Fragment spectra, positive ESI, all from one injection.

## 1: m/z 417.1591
1) Ion at 417.1592, int. 100.0 <C19H31O6P2+ (precursor)>
2) Ion at 229.0029, int. 16.3 <C5H11O6P2+>
3) Ion at 361.0966, int. 10.6 <C15H23O6P2+>
4) Ion at 147.1171, int. 9.5 <C11H15+>
5) Ion at 147.0208, int. 5.6 <C5H8O3P+>
6) Ion at 305.0343, int. 4.6 <C11H15O6P2+>
7) Ion at 165.0313, int. 4.0
8) Ion at 223.0523, int. 3.3 <C11H12O3P+>
9) Ion at 279.1150, int. 3.2 <C15H20O3P+>
10) Ion at 117.0100, int. 2.8
11) Ion at 215.1433, int. 2.6 <C15H19O+>
12) Ion at 210.9924, int. 2.0 <C5H9O5P2+>
13) Ion at 189.1640, int. 1.9 <C14H21+>
14) Ion at 161.1328, int. 1.1 <C12H17+>
15) Ion at 215.0838, int. 1.0 <C10H16O3P+>
16) Ion at 271.2060, int. 0.8
17) Ion at 159.0808, int. 0.7 <C11H11O+>
18) Ion at 159.0208, int. 0.7 <C6H8O3P+>
ID: C19H31O6P2+; most likely C19H30O6P2 as [M+H]+. No structure assigned. Observed at 12.4 min.
Candidates for C19H30O6P2 [M+H]+, with the chance of each: 0.51 CC(C)(C)c1ccc(OP2OCC3(COP(O)OC3)CO2)c(C(C)(C)C)c1 | 0.49 not listed

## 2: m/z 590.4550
1) Ion at 104.1069, int. 100.0 <C5H14NO+>
2) Ion at 590.4551, int. 58.5 <C32H65NO6P+ (precursor)>
3) Ion at 184.0735, int. 20.8 <C5H15NO4P+>
4) Ion at 133.0861, int. 5.6
5) Ion at 124.9999, int. 4.3 <C2H6O4P+>
ID: A weak lead: LPC O-24:2, C32H64NO6P, [M+H]+. Observed at 12.8 min.

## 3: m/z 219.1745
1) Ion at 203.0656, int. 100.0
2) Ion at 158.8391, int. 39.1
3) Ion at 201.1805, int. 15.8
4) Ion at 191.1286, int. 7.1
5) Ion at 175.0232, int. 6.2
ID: Best ion formula, uncertain: C15H23O+. This scan alone may not settle the call. Some main peaks are unassigned, so the spectrum may be mixed. Observed at 14.0 min.

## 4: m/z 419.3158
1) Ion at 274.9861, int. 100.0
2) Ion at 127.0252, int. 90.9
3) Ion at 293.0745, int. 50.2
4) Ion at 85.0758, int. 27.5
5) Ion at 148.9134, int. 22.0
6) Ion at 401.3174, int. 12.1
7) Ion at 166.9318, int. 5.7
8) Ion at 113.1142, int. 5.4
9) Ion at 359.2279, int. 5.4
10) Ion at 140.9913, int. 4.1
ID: Ion formula C26H43O4+; adduct and structure open. This scan alone may not settle the call. Some main peaks are unassigned, so the spectrum may be mixed. Observed at 13.4 min.

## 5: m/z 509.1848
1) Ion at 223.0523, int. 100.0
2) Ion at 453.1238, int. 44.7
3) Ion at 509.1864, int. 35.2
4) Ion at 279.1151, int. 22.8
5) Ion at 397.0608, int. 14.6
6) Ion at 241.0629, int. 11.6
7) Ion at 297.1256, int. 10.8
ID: Reads as metal adduct ion. Observed at 12.1 min.

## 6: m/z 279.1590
1) Ion at 149.0236, int. 100.0 <C8H5O3+>
2) Ion at 223.0521, int. 15.8
ID: C16H23O4+; most likely C16H22O4 as [M+H]+. No structure assigned. Likely class: Benzene and substituted derivatives. This scan alone may not settle the call. Observed at 12.2 min.
Candidates for C16H22O4 [M+H]+, with the chance of each: 0.42 Dibutyl phthalate, CCCCOC(=O)c1ccccc1C(=O)OCCCC | 0.07 Diisobutyl phthalate, CC(C)COC(=O)c1ccccc1C(=O)OCC(C)C | 0.05 Octyl hydrogen phthalate, CCCCCCCCOC(=O)c1ccccc1C(=O)O | 0.46 not listed

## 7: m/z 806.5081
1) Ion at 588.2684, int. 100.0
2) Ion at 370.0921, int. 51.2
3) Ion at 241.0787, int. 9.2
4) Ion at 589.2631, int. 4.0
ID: Best ion formula, uncertain: C48H69N3NaO6+. This scan alone may not settle the call. Some main peaks are unassigned, so the spectrum may be mixed. Observed at 14.0 min.

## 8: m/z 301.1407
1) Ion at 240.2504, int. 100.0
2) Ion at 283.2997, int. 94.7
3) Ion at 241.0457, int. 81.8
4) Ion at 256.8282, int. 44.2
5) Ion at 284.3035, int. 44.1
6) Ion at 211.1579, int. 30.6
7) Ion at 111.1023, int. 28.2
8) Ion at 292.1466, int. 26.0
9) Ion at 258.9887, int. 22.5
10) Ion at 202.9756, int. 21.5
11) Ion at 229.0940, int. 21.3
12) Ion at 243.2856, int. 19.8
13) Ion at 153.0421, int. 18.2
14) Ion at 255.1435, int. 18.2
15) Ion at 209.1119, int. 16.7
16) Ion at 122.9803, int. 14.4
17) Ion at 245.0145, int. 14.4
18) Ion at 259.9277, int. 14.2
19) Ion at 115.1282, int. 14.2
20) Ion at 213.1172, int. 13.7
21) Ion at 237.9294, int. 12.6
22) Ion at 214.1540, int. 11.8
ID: Best ion formula, uncertain: C16H22NaO4+. This scan alone may not settle the call. Some main peaks are unassigned, so the spectrum may be mixed. Observed at 13.8 min.

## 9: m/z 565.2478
1) Ion at 509.1860, int. 100.0 <C25H35O7P2+>
2) Ion at 223.0522, int. 66.5 <C11H12O3P+>
3) Ion at 279.1149, int. 62.8 <C15H20O3P+>
4) Ion at 453.1234, int. 57.9 <C21H27O7P2+>
5) Ion at 271.2060, int. 39.7 <C19H27O+>
6) Ion at 215.1433, int. 34.3 <C15H19O+>
7) Ion at 565.2487, int. 32.8 <C29H43O7P2+ (precursor)>
8) Ion at 335.1776, int. 18.9 <C19H28O3P+>
9) Ion at 397.0609, int. 10.6 <C17H19O7P2+>
10) Ion at 377.0921, int. 10.1 <C15H23O7P2+>
11) Ion at 159.0807, int. 10.0 <C11H11O+>
12) Ion at 297.1254, int. 8.9 <C15H22O4P+>
13) Ion at 193.0416, int. 7.7
14) Ion at 213.1643, int. 7.7 <C16H21+>
15) Ion at 243.1745, int. 7.1 <C17H23O+>
16) Ion at 241.0627, int. 6.9 <C11H14O4P+>
ID: Best ion formula, uncertain: C29H43O7P2+. Observed at 12.0 min.

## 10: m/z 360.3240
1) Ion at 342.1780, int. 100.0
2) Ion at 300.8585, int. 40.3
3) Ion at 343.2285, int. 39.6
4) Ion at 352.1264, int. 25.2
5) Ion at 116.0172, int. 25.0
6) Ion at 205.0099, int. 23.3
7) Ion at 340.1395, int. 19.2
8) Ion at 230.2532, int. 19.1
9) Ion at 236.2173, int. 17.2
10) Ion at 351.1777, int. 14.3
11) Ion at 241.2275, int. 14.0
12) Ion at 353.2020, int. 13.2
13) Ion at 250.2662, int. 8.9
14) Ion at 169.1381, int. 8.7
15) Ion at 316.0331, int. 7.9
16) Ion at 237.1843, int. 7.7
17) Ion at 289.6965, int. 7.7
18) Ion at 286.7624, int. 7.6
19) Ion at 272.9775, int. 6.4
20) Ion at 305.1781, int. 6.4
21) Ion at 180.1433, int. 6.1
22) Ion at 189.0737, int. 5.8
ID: Ion formula C22H43NNaO+; adduct and structure open. Another ion of the same compound would help confirm this. Observed at 13.8 min.

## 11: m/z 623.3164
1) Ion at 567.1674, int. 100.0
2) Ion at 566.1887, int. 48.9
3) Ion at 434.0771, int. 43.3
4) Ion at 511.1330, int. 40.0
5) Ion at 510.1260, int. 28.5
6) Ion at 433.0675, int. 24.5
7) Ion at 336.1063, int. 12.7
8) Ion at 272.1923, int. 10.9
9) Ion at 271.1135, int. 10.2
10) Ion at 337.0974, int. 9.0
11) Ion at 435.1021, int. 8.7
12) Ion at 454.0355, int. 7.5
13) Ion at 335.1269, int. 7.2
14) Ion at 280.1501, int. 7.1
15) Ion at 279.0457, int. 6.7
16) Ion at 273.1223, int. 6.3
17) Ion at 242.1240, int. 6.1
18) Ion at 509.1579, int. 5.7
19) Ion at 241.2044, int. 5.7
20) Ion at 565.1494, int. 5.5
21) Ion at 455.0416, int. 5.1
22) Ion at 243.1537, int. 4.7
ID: Best ion formula, uncertain: C33H51O7P2+. The selected precursor is its M+2 isotope peak. Observed at 12.2 min.

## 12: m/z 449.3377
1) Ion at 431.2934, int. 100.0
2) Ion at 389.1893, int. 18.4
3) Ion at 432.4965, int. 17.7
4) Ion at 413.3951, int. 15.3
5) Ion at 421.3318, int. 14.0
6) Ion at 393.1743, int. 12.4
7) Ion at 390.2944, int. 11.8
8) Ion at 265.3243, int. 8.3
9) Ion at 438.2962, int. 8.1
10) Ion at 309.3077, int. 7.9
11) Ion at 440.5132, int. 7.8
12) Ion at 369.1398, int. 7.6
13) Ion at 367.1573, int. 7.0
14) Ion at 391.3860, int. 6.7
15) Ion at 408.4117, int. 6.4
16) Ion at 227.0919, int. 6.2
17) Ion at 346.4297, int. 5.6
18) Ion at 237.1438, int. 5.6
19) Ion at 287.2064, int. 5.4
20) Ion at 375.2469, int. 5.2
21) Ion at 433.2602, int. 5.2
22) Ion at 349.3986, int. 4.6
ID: Best ion formula, uncertain: C26H45N2O4+. This scan alone may not settle the call. Some main peaks are unassigned, so the spectrum may be mixed. Observed at 12.0 min.

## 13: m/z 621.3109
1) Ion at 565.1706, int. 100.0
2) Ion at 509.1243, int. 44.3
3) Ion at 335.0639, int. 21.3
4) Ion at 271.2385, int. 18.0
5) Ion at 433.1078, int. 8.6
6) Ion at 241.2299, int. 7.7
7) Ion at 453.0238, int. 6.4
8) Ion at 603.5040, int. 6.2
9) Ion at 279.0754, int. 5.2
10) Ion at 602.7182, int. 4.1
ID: Ion formula C33H51O7P2+; adduct and structure open. This scan alone may not settle the call. Some main peaks are unassigned, so the spectrum may be mixed. Observed at 13.4 min.

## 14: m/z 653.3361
1) Ion at 447.1696, int. 100.0 <C20H33O7P2+>
2) Ion at 353.1879, int. 61.1 <C19H30O4P+>
3) Ion at 653.3373, int. 55.8 <C34H55O8P2+ (precursor)>
4) Ion at 391.1071, int. 50.6 <C16H25O7P2+>
5) Ion at 245.0939, int. 39.9 <C11H18O4P+>
6) Ion at 117.0100, int. 36.0
7) Ion at 383.1983, int. 35.0 <C20H32O5P+>
8) Ion at 417.1594, int. 24.2 <C19H31O6P2+>
9) Ion at 323.1771, int. 20.6 <C18H28O3P+>
10) Ion at 241.0626, int. 17.0 <C11H14O4P+>
11) Ion at 401.2087, int. 16.8
12) Ion at 189.0312, int. 16.3 <C7H10O4P+>
13) Ion at 361.0963, int. 12.6 <C15H23O6P2+>
14) Ion at 211.0521, int. 10.3 <C10H12O3P+>
15) Ion at 147.0207, int. 9.9 <C5H8O3P+>
16) Ion at 297.1252, int. 7.7 <C15H22O4P+>
17) Ion at 259.0133, int. 7.4 <C6H13O7P2+>
18) Ion at 335.0448, int. 5.8 <C12H17O7P2+>
19) Ion at 369.1825, int. 5.3 <C19H30O5P+>
20) Ion at 267.1147, int. 4.2 <C14H20O3P+>
21) Ion at 215.0835, int. 4.1 <C10H16O3P+>
ID: Best ion formula, uncertain: C34H55O8P2+. Observed at 12.1 min.

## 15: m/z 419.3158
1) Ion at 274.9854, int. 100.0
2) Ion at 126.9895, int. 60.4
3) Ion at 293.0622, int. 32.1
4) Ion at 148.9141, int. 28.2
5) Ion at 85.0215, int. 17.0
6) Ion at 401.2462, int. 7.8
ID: Ion formula C26H43O4+; adduct and structure open. This scan alone may not settle the call. Some main peaks are unassigned, so the spectrum may be mixed. Observed at 13.8 min.

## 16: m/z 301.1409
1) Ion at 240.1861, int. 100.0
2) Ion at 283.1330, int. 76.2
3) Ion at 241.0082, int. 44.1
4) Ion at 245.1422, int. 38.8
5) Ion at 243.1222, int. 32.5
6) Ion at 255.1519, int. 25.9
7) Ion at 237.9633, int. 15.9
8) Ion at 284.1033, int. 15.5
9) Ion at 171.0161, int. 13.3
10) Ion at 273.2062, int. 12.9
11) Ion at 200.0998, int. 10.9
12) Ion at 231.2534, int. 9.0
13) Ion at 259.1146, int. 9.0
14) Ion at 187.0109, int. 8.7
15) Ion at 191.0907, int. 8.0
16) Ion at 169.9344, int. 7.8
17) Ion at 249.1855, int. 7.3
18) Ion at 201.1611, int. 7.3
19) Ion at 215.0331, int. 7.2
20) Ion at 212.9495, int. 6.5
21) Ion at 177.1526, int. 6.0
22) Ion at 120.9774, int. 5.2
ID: Ion formula C16H22NaO4+; adduct and structure open. Another ion of the same compound would help confirm this. Some main peaks are unassigned, so the spectrum may be mixed. Observed at 12.7 min.

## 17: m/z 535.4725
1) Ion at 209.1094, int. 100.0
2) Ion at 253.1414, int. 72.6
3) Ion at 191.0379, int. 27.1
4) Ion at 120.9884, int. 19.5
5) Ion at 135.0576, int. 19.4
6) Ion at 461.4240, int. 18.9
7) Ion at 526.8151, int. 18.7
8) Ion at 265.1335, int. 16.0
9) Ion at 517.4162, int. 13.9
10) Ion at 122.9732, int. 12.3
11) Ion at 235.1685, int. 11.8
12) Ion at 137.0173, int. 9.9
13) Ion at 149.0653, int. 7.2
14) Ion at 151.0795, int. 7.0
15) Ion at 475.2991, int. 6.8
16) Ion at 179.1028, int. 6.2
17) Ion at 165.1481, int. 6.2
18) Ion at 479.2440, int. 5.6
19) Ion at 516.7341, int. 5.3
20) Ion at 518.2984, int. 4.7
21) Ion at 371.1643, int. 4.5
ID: Ion formula C34H63O4+; adduct and structure open. This scan alone may not settle the call. Some main peaks are unassigned, so the spectrum may be mixed. Observed at 13.5 min.

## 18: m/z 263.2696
1) Ion at 132.1384, int. 100.0 <C7H18NO+>
2) Ion at 104.9923, int. 31.4
ID: Best ion formula, uncertain: C14H35N2O2+. This scan alone may not settle the call. Observed at 12.7 min.

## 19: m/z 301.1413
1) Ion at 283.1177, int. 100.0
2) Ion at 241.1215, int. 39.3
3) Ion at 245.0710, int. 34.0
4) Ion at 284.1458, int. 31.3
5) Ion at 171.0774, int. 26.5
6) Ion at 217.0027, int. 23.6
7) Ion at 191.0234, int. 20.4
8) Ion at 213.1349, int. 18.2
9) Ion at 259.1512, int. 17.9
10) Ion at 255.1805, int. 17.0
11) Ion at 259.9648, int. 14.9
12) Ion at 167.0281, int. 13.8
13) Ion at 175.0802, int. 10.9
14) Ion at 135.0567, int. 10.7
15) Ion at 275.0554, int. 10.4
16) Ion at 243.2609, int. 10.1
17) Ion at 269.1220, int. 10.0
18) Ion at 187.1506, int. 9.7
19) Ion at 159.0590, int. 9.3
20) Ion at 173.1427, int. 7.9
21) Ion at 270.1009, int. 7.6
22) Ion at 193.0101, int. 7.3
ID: Ion formula C16H22NaO4+; adduct and structure open. Another ion of the same compound would help confirm this. Some main peaks are unassigned, so the spectrum may be mixed. Observed at 13.1 min.

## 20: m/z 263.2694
1) Ion at 132.1384, int. 100.0 <C7H18NO+>
2) Ion at 104.9922, int. 32.0
ID: Best ion formula, uncertain: C14H35N2O2+. This scan alone may not settle the call. Observed at 13.6 min.

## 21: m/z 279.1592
1) Ion at 149.0235, int. 100.0 <C8H5O3+>
2) Ion at 95.0851, int. 4.9 <C7H11+>
ID: [M+H]+ of C16H22O4; a weak lead is Dibutyl phthalate, CCCCOC(=O)c1ccccc1C(=O)OCCCC or something close to it. Likely class: Benzene and substituted derivatives. Observed at 12.6 min.
Candidates for C16H22O4 [M+H]+, with the chance of each: 0.52 Dibutyl phthalate, CCCCOC(=O)c1ccccc1C(=O)OCCCC | 0.07 Diisobutyl phthalate, CC(C)COC(=O)c1ccccc1C(=O)OCC(C)C | 0.05 MEHP, CCCCC(CC)COC(=O)c1ccccc1C(=O)O | 0.36 not listed

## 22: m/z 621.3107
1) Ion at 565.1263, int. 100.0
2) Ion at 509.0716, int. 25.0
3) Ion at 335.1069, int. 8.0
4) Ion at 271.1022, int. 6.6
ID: Ion formula C33H51O7P2+; adduct and structure open. This scan alone may not settle the call. Some main peaks are unassigned, so the spectrum may be mixed. Observed at 12.8 min.

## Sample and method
Organism: Homo sapiens
Mass spectrometer: LTQ Velos ETD
Clinical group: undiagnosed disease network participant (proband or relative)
Method: LC-MS/MS lipidomics positive mode
Material: blood plasma
Study: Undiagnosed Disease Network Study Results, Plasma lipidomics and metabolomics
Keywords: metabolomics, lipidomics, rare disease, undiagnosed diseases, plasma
